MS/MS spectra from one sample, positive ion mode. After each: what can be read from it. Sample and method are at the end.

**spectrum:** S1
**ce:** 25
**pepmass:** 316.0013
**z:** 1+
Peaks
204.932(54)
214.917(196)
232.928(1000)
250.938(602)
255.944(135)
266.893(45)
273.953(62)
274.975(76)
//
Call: Likely inorganic or metal-containing ion. tR 1333 s.

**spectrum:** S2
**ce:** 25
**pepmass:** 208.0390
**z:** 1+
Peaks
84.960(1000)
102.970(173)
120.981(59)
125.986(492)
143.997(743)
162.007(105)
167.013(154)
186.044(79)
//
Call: Probably not a sample metabolite as such: calcium adduct ion, CaC7H10N3O2+. tR 1333 s.

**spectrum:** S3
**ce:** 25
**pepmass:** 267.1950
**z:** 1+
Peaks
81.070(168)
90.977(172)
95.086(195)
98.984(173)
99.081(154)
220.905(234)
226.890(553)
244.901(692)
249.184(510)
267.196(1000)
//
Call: The ion is C16H27O3+. tR 1333 s.

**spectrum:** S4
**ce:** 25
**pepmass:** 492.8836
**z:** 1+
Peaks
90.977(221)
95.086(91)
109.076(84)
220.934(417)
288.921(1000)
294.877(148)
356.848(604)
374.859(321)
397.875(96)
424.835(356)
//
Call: Likely inorganic or metal-containing ion. tR 1333 s.

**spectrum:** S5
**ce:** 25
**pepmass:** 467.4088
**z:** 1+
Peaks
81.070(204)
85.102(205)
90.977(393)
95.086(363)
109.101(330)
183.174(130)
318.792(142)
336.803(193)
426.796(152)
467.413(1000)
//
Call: By mass alone: 109.101 C8H13+, 95.086 C7H11+, 85.102 C6H13+, 81.070 C6H9+. tR 1333 s.

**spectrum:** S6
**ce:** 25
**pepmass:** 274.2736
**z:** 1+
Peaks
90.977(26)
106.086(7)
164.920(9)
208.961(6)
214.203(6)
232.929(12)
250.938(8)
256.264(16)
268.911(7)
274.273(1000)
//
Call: The ion is C16H36NO2+. tR 1334 s.

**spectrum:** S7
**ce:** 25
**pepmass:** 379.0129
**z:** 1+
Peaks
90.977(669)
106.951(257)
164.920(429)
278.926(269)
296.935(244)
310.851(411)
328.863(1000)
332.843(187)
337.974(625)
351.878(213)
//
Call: Likely inorganic or metal-containing ion. tR 1334 s.

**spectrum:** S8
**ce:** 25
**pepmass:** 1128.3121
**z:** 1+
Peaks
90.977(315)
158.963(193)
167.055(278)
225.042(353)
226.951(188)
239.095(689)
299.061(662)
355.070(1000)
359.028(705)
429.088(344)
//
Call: Likely siloxane background ion. tR 1334 s.

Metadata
Organism or sample type: Homo sapiens
Mass spectrometer: ABI Sciex 6600 TripleTOF
Material: Cultured cells
Genotype: wild type
Strain: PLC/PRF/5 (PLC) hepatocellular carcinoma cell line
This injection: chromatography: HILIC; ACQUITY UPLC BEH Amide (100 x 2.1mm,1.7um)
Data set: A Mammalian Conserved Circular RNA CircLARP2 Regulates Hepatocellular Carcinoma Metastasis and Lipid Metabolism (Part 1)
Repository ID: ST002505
